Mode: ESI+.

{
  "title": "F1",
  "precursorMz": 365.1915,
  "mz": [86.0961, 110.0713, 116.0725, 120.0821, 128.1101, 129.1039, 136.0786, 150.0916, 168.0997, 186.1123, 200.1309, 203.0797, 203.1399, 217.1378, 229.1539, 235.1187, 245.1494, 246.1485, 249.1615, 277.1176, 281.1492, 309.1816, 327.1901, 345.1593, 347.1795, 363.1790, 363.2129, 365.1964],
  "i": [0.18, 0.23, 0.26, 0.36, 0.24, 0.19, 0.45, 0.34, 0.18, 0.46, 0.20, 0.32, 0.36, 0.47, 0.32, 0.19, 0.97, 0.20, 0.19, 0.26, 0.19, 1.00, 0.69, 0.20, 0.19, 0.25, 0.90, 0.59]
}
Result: Neutral losses: C6H10O5 to 203.1399. Small ions: 129.1039 C6H13N2O+, 120.0821 C8H10N+, 110.0713 C5H8N3+. Commonly read as 120.0821 (phenylalanine immonium), 110.0713 (histidine immonium), though other structures fit. No confident formula. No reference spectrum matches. Retention 2.3 min.

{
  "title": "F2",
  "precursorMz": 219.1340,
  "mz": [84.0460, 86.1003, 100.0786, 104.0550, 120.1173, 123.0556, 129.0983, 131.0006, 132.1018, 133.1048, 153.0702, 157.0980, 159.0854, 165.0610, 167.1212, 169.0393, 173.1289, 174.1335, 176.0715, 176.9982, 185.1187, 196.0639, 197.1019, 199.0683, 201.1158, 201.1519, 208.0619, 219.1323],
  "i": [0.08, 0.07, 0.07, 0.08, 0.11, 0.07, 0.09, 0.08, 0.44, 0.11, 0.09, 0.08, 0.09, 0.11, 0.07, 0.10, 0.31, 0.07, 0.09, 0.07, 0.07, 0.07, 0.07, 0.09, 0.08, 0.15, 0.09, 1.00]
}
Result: Neutral losses: CH2O2 to 173.1289. No confident formula. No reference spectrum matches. Retention 1.9 min.

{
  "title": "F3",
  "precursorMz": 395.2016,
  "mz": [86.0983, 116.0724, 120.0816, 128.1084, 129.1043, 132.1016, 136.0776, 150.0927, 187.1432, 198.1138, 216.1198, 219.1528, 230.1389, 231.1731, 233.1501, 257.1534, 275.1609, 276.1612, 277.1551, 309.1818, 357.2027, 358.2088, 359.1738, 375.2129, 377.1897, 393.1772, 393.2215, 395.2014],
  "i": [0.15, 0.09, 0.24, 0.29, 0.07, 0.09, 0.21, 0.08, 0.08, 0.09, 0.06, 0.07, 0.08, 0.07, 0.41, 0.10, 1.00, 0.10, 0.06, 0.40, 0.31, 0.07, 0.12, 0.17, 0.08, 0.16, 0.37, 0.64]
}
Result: Neutral losses: C6H10O5 to 233.1501. Small ions: 150.0927 C9H12NO+, 128.1084 C7H14NO+, 120.0816 C8H10N+. Commonly read as 120.0816 (phenylalanine immonium), though other structures fit. No confident formula. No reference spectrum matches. Retention 2.2 min.

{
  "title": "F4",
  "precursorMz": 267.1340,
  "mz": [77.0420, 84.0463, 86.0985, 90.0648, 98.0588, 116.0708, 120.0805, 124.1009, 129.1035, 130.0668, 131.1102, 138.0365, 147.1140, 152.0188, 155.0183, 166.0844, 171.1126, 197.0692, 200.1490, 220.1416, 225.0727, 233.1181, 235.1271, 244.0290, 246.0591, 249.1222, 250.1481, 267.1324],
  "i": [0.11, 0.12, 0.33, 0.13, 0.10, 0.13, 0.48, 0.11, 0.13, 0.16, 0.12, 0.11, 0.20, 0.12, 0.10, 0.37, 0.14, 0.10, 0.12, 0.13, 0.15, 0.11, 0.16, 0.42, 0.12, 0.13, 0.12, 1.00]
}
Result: Small ions: 147.1140 C6H15N2O2+, 130.0668 C9H8N+, 129.1035 C6H13N2O+, 116.0708 C5H10NO2+. Commonly read as 130.0668 (indole methylene), though other structures fit. No confident formula. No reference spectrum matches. Retention 1.9 min.

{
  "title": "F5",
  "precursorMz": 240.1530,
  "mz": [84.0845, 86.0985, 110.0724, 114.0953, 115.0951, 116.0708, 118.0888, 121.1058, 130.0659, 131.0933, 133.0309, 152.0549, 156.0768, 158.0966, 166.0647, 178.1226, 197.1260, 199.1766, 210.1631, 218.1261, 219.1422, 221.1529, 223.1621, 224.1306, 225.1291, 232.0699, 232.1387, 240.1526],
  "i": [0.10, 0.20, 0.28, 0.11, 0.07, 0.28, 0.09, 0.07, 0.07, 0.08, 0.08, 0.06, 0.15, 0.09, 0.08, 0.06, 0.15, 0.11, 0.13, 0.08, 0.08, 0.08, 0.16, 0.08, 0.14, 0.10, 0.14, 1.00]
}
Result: No confident formula. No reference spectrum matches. Retention 2.3 min.

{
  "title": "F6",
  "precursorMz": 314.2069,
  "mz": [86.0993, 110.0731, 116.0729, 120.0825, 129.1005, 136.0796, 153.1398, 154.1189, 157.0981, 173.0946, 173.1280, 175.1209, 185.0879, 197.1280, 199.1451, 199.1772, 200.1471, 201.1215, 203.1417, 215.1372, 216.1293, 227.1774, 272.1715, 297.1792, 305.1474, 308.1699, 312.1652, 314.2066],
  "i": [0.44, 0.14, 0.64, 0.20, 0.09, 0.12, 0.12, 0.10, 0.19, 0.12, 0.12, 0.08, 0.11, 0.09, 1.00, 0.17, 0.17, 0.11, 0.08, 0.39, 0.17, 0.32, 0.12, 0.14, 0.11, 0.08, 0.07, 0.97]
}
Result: Small ions: 153.1398 C9H17N2+. No confident formula. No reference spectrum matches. Retention 2.3 min.

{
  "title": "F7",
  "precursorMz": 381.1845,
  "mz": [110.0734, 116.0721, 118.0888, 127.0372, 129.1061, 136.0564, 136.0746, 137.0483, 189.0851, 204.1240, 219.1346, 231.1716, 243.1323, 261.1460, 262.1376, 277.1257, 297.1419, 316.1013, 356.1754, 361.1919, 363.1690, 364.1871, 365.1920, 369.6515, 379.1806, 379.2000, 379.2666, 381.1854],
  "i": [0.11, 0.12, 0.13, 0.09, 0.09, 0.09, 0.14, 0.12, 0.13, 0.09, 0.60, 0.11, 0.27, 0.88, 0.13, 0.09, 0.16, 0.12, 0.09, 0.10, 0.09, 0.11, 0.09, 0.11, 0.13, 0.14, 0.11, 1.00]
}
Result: Small ions: 116.0721 C5H10NO2+. No confident formula. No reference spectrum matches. Retention 1.9 min.

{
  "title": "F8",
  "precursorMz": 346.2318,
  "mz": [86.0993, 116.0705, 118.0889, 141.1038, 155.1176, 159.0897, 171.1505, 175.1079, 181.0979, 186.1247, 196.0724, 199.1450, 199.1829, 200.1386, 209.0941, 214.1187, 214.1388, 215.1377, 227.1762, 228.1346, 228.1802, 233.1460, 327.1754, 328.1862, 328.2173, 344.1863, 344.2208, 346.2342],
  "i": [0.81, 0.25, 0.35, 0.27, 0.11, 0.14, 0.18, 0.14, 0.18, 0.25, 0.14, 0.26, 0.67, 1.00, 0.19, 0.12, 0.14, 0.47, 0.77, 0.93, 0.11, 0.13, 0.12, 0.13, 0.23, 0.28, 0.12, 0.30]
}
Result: Best ion formula, uncertain: C16H32N3O5+. Retention 2.3 min.

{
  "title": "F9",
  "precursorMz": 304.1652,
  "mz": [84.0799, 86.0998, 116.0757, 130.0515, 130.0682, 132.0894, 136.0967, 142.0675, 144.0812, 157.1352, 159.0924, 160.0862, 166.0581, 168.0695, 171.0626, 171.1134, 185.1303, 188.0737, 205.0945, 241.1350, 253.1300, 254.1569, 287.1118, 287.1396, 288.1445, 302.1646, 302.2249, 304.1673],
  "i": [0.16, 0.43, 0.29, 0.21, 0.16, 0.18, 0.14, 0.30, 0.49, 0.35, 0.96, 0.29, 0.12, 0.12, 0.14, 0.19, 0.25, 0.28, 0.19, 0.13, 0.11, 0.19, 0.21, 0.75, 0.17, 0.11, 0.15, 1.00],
  "assignment": ["", "", "", "C5H8NO3+", "", "", "", "", "C10H10N+", "C8H17N2O+", "C10H11N2+", "", "", "C11H8N2+•", "", "C8H15N2O2+", "C9H17N2O2+", "", "", "C15H17N2O+ (loss of CH5NO2)", "", "", "", "C16H19N2O3+ (loss of NH3)", "", "", "", "C16H22N3O3+ precursor"]
}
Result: Best ion formula, uncertain: C16H22N3O3+. (p = 0.60). Retention 2.6 min.
Structure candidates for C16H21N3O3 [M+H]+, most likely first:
  tryptophylvaline, CC(C)C(NC(=O)C(N)Cc1c[nH]c2ccccc12)C(=O)O (20%)
  Val-trp, CC(C)C(N)C(=O)NC(Cc1c[nH]c2ccccc12)C(=O)O (7%)
  2-(2-aminopentanoylamino)-3-(1H-indol-3-yl)propanoic acid, CCCC(N)C(=O)NC(Cc1c[nH]c2ccccc12)C(=O)O (6%)
  CCCC(NC(=O)C(N)Cc1c[nH]c2ccccc12)C(=O)O (in silico) (3%)
  other (64%)

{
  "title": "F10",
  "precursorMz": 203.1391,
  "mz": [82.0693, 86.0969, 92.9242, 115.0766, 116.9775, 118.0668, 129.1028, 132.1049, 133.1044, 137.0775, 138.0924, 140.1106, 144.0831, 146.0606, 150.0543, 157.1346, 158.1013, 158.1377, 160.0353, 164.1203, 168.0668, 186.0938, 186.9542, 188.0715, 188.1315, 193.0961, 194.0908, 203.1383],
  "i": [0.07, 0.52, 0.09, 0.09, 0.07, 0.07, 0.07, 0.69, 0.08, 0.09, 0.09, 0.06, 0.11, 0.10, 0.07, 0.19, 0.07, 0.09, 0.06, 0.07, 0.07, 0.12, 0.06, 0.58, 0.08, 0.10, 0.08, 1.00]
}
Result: Neutral losses: CH2O2 to 157.1346. Small ions: 115.0766 C6H11O2+, 86.0969 C5H12N+. Commonly read as 86.0969 (leucine or isoleucine immonium), though other structures fit. No confident formula. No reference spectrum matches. Retention 1.7 min.

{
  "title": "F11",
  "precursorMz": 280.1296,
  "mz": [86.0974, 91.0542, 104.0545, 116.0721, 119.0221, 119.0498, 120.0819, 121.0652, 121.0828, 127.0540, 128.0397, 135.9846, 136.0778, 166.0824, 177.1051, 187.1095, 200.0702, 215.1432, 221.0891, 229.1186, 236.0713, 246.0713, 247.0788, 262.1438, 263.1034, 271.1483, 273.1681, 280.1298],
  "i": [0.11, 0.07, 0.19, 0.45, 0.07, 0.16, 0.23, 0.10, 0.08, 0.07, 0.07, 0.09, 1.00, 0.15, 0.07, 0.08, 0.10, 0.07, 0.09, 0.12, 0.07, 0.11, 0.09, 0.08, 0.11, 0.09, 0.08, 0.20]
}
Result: Best ion formula, uncertain: C13H18N3O4+. A better scan would help confirm this. Retention 1.9 min.

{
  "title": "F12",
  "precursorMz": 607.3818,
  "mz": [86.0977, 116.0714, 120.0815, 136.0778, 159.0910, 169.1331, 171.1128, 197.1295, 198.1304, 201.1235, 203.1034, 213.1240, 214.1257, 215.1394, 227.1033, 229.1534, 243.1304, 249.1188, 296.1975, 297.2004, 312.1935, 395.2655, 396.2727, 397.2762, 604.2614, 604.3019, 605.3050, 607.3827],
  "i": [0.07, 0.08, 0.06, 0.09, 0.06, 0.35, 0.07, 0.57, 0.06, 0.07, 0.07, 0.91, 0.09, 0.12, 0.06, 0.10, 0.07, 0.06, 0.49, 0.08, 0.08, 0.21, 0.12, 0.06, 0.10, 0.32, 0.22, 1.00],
  "assignment": ["C5H12N+", "C5H10NO2+", "C8H10N+", "", "", "", "", "C10H17N2O2+", "", "", "C8H15N2O4+", "C10H17N2O3+", "", "", "C10H15N2O4+", "", "C6H19N4O6+", "", "", "", "C15H26N3O4+", "", "", "C26H37O3+", "", "", "", "C30H51N6O7+ precursor"]
}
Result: [M+H]+ of C30H50N6O7; a weak lead is CC(C)C(NC(=O)C1CCCN1)C(=O)NC(C(=O)NC(C(=O)N1CCCC1C(=O)N1CCCC1C(=O)O)C(C)C)C(C)C or something close to it. Class: Polypeptides. (p = 0.58). Retention 2.9 min.
Structure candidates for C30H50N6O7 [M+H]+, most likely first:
  CC(C)C(NC(=O)C1CCCN1)C(=O)NC(C(=O)NC(C(=O)N1CCCC1C(=O)N1CCCC1C(=O)O)C(C)C)C(C)C (58%)
  CC(C)C(N)C(=O)N1CCCC1C(=O)NC(C(=O)NC(C(=O)N1CCCC1C(=O)N1CCCC1C(=O)O)C(C)C)C(C)C (in silico) (4%)
  other (38%)

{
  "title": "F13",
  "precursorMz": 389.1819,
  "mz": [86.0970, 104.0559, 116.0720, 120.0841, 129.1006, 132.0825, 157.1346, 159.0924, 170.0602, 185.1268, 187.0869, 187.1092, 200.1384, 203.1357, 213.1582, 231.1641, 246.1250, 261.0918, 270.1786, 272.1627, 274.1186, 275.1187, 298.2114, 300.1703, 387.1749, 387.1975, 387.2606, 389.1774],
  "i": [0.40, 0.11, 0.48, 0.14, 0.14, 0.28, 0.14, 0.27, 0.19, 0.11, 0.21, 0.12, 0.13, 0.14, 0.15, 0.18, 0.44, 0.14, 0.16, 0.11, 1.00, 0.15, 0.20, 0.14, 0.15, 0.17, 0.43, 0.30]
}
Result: Best ion formula, uncertain: C19H25N4O5+. Retention 2.8 min.

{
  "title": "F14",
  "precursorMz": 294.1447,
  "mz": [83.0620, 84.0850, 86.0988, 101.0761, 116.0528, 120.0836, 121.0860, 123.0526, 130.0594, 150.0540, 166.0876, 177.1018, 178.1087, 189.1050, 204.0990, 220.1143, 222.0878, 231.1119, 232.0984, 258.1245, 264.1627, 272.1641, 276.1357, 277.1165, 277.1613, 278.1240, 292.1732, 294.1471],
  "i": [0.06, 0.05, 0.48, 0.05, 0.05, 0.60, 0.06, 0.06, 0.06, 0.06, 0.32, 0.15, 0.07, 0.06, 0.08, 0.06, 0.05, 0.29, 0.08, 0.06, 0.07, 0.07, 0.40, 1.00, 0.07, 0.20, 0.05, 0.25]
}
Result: Likely formula C14H19N3O4 ([M+H]+, ion C14H20N3O4+). Retention 2.0 min.

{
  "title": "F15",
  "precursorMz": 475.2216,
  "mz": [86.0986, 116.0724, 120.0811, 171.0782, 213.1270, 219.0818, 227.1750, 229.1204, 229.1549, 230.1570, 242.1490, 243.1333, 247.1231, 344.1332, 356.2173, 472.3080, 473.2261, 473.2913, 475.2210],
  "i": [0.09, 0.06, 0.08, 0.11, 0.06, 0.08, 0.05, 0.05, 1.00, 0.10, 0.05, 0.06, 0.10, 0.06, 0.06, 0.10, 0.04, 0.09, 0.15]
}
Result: Composition C20H35N4O7S+; not identified further. A better scan would help confirm this. Retention 3.0 min.

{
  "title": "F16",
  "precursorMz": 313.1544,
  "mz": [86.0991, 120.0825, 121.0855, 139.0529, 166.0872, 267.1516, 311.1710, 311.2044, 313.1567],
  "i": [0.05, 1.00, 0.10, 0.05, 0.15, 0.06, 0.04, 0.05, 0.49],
  "assignment": ["", "C8H10N+", "", "", "C9H12NO2+", "C17H19N2O+ (loss of CH2O2)", "", "", "C18H21N2O3+ precursor"]
}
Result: Likely formula C18H20N2O3 ([M+H]+, ion C18H21N2O3+). A better scan would help confirm this. (p = 0.86). Retention 3.0 min.
Structure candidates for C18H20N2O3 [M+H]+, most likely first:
  Phe-Phe, NC(Cc1ccccc1)C(=O)NC(Cc1ccccc1)C(=O)O (29%)
  other (71%)

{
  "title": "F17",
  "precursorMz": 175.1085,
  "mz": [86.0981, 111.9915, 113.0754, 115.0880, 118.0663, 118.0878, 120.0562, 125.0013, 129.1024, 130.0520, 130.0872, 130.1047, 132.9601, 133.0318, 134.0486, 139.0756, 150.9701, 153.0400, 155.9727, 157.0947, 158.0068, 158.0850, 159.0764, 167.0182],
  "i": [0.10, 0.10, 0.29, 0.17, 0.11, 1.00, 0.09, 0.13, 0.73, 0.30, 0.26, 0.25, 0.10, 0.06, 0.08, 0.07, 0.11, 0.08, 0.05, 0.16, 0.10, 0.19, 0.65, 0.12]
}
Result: Neutral losses: CH3NO to 130.0872, C2H7N to 130.0520, C2H4O2 to 115.0880. Small ions: 130.0872 C6H12NO2+, 118.0878 C5H12NO2+, 115.0880 C5H11N2O+. No confident formula. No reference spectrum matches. Retention 0.4 min.

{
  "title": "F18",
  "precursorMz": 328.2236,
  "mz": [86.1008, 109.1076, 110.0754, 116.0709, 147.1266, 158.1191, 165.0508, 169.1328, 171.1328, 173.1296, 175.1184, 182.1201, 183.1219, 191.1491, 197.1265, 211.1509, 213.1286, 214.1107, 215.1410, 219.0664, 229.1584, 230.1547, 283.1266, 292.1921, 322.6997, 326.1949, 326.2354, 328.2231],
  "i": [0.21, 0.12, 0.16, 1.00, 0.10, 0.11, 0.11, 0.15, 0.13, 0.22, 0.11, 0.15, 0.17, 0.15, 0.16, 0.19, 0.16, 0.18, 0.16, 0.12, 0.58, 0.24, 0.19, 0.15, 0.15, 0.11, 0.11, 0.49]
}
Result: Likely formula C16H29N3O4 ([M+H]+, ion C16H30N3O4+). Retention 3.0 min.

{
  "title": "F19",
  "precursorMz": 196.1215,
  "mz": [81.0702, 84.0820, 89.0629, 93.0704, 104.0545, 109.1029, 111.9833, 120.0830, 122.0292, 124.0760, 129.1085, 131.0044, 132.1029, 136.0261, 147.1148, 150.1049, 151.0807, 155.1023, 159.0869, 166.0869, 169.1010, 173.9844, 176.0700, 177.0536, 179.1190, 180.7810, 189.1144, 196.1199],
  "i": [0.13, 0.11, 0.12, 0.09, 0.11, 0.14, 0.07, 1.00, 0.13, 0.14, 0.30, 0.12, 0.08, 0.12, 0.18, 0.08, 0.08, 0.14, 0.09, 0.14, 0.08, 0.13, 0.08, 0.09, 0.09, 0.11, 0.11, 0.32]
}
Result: No confident formula. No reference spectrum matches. Retention 2.2 min.

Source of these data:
Source: Mus musculus
MS platform: maXis
Genotype: wild type
Treatment: high-fat diet
Material: feces
Strain: C57Bl/6
Antibiotics: none
Health: T1d, NASH driven HCC
Time: 6 months
Extract: ethanol-water (9:1)
Method: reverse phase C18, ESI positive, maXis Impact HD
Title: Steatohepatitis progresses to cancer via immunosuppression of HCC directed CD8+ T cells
